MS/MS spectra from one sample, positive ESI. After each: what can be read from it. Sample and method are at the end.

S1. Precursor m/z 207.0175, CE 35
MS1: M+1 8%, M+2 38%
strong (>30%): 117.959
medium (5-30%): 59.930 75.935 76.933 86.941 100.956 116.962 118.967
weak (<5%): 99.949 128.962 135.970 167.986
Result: Reads as inorganic or metal-containing ion. Retention 13.0 min.

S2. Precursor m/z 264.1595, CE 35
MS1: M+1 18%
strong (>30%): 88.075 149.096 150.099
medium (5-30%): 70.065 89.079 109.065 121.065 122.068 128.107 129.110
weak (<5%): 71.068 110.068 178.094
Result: Assigned ions: 149.096 C10H13O+, 128.107 C7H14NO+, 88.075 C4H10NO+. C15H22NO3+; most likely C15H21NO3 as [M+H]+. No structure assigned. Much of the strong signal is not assigned to this ion. Retention 13.1 min.

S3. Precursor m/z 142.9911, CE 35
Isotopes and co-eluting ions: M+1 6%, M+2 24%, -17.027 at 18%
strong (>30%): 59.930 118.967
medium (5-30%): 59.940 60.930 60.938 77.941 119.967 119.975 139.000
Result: Reads as inorganic or metal-containing ion. Retention 13.0 min.

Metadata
Organism: Homo sapiens
MS platform: Thermo Orbitrap Fusion Lumos Tribrid
Treatment: CD19 CAR T cell therapy
Clinical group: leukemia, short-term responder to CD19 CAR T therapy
Time: day 28 after CAR T infusion
Method: reversed-phase positive
Material: bone marrow serum
Sample: outcome: Short term responders
Data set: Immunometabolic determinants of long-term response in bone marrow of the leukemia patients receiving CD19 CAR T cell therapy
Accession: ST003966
